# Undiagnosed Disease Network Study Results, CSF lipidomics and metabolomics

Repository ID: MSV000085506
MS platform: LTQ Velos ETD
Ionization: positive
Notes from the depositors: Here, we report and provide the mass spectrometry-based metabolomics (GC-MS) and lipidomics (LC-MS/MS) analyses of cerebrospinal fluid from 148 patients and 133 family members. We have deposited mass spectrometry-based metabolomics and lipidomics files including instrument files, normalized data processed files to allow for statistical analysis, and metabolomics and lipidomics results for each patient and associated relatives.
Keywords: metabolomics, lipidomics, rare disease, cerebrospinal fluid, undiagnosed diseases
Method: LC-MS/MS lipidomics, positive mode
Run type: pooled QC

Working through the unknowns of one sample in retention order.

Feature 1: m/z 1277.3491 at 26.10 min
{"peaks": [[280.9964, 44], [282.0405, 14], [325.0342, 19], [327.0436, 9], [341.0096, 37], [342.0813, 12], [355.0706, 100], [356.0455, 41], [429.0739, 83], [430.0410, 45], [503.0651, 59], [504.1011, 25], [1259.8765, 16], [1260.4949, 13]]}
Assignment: Likely siloxane background ion. A better scan would help confirm this. (p = 0.93)

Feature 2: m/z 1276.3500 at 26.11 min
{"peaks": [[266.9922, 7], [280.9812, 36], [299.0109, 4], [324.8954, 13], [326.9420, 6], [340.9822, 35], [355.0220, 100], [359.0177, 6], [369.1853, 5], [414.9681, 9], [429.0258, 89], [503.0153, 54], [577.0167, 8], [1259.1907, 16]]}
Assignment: Likely siloxane background ion. A better scan would help confirm this. (p = 0.93)

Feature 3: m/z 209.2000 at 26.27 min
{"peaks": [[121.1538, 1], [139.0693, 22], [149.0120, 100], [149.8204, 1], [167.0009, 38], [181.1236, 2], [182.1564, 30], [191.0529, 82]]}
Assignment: Tentative composition C13H25N2+. A better scan would help confirm this. Much of the strong signal is not assigned to this ion.

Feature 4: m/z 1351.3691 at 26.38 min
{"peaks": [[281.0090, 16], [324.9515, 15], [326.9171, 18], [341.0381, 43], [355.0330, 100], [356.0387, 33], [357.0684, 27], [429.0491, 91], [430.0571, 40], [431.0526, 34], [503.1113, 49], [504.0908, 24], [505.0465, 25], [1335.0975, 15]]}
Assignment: Likely siloxane background ion. A better scan would help confirm this. (p = 0.93)

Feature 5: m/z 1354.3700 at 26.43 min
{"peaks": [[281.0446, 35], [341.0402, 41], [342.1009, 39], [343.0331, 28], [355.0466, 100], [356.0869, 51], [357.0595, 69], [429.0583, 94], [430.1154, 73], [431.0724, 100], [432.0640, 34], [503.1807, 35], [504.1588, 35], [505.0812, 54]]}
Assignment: Likely siloxane background ion. A better scan would help confirm this. (p = 0.93)

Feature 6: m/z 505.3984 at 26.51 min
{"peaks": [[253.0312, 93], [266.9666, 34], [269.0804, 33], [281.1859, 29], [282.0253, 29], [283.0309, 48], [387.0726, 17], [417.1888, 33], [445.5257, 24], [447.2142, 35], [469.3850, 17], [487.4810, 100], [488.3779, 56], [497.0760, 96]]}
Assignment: Tentative composition C30H53N2O4+. A better scan would help confirm this. Much of the strong signal is not assigned to this ion.

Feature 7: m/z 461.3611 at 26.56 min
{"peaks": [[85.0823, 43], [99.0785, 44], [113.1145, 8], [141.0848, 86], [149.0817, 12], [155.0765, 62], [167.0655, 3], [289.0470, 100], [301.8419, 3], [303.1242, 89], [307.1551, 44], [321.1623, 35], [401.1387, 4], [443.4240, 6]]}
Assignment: Tentative composition C29H49O4+. A better scan would help confirm this. Much of the strong signal is not assigned to this ion.

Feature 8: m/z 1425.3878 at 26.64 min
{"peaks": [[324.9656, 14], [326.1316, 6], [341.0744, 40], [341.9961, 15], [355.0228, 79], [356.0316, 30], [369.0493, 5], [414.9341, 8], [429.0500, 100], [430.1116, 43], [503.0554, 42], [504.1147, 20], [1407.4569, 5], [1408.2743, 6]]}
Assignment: Likely siloxane background ion. A better scan would help confirm this. (p = 0.93)

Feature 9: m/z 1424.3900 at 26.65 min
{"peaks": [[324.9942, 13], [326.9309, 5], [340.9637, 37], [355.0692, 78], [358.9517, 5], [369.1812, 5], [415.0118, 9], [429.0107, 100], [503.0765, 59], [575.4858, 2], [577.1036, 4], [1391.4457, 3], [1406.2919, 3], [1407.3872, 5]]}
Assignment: Likely siloxane background ion. A better scan would help confirm this. (p = 0.93)

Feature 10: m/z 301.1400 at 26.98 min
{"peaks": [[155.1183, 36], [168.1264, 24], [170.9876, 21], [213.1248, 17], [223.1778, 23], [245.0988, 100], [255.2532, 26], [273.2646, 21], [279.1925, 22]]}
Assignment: Tentative composition C16H22NaO4+. A better scan would help confirm this.

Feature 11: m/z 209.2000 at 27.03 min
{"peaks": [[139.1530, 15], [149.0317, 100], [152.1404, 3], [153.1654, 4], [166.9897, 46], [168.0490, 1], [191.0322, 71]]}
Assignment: Tentative composition C13H25N2+. A better scan would help confirm this. Much of the strong signal is not assigned to this ion.

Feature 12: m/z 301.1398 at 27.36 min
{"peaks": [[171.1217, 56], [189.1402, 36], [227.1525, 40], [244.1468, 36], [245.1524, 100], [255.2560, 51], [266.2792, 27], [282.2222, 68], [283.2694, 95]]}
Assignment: Tentative composition C16H22NaO4+. A better scan would help confirm this.

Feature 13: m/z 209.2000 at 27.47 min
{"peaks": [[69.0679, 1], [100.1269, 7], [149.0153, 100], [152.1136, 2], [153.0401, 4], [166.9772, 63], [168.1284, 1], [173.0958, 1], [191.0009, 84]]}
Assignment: Tentative composition C13H25N2+. A better scan would help confirm this. Much of the strong signal is not assigned to this ion.

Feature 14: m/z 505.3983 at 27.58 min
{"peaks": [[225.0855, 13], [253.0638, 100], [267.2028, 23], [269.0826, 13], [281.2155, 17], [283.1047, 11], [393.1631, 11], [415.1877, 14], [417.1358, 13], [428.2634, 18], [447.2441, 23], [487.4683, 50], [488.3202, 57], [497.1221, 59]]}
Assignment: Tentative composition C30H53N2O4+. A better scan would help confirm this.

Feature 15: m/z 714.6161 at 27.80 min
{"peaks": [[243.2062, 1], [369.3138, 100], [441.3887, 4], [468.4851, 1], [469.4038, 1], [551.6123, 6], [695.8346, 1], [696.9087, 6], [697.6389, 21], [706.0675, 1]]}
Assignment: A weak lead: CE 22:6, C49H76O2, [M+NH4]+. A better scan would help confirm this. (p = 0.67).
Assigned peaks: 369.3138 C26H41O+

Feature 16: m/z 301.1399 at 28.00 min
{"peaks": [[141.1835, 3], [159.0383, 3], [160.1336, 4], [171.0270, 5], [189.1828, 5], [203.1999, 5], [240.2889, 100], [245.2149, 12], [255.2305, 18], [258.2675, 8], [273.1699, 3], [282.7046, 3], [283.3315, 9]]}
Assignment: Tentative composition C16H22NaO4+. A better scan would help confirm this.

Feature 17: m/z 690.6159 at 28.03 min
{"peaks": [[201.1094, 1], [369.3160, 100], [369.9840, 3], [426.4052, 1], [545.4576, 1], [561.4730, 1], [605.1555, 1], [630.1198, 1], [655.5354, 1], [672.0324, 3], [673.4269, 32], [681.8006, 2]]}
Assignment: Tentative composition C47H80NO2+. A better scan would help confirm this. (p = 0.70).
Assigned peaks: 369.3160 C26H41O+

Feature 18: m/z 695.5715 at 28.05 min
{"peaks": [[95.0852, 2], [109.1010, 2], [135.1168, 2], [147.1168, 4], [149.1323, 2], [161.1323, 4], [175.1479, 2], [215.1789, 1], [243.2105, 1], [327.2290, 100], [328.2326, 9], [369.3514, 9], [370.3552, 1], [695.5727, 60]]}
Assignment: Probably CE 20:4, C47H76O2, as [M+Na]+. (p = 0.80).
Assigned peaks: 147.1168 C11H15+ | 161.1323 C12H17+ | 695.5727 C47H76NaO2+ (precursor)

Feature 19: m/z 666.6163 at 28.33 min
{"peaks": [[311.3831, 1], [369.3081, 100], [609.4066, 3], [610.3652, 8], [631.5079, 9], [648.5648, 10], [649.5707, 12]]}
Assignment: Tentative composition C45H80NO2+. A better scan would help confirm this. Much of the strong signal is not assigned to this ion.

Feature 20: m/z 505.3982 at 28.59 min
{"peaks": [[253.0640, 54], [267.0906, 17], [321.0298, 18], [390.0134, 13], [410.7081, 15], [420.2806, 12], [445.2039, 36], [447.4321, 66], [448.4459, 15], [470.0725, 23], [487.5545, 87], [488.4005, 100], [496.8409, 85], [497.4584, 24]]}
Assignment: Tentative composition C30H53N2O4+. A better scan would help confirm this.

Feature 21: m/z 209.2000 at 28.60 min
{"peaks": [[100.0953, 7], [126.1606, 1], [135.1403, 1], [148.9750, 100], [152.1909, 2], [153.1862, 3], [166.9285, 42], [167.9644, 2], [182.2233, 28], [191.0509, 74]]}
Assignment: Tentative composition C13H25N2+. A better scan would help confirm this. Much of the strong signal is not assigned to this ion.

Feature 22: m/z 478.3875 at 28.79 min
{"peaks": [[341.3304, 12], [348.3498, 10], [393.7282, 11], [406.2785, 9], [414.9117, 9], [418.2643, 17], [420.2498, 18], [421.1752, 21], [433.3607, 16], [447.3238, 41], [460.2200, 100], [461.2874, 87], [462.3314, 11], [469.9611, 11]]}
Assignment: Tentative composition C29H52NO4+. A better scan would help confirm this. Much of the strong signal is not assigned to this ion.

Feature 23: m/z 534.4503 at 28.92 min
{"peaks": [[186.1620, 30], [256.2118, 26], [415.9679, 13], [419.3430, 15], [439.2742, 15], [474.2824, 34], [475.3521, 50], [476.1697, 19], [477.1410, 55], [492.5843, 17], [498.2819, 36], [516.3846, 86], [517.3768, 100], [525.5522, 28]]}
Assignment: Tentative composition C33H60NO4+. A better scan would help confirm this. Much of the strong signal is not assigned to this ion.

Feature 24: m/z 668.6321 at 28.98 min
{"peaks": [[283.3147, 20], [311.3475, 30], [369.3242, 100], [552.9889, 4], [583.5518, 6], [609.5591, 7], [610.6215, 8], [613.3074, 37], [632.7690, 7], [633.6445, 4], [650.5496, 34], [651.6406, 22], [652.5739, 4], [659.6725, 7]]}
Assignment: The ion is C45H82NO2+. A better scan would help confirm this.

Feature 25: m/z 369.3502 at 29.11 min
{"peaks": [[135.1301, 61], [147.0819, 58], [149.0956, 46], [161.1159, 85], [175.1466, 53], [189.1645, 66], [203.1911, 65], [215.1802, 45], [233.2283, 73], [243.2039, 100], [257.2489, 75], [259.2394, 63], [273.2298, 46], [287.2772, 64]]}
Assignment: Tentative composition C27H45+. A better scan would help confirm this. Much of the strong signal is not assigned to this ion.

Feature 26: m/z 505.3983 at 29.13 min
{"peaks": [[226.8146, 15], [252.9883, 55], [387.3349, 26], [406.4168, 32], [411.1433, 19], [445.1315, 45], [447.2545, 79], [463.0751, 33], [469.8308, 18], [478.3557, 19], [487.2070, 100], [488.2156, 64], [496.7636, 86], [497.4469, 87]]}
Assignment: Tentative composition C30H53N2O4+. A better scan would help confirm this. Much of the strong signal is not assigned to this ion.

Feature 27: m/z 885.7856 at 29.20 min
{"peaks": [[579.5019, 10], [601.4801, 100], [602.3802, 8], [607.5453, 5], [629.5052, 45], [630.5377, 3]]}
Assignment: Likely formula C55H106O6 ([M+Na]+, ion C55H106NaO6+). A better scan would help confirm this. (p = 0.92).
Assigned peaks: 579.5019 C36H67O5+ | 601.4801 C36H66NaO5+

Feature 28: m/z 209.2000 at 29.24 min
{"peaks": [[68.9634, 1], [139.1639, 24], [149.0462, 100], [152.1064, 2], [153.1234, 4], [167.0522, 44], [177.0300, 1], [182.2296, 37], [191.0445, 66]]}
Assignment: Likely siloxane background ion. (p = 0.95)

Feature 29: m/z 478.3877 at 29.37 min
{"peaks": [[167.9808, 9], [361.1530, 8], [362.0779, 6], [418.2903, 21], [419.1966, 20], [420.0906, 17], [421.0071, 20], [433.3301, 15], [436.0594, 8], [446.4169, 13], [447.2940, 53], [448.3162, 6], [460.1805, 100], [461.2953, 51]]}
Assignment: Tentative composition C29H52NO4+. A better scan would help confirm this. Much of the strong signal is not assigned to this ion.
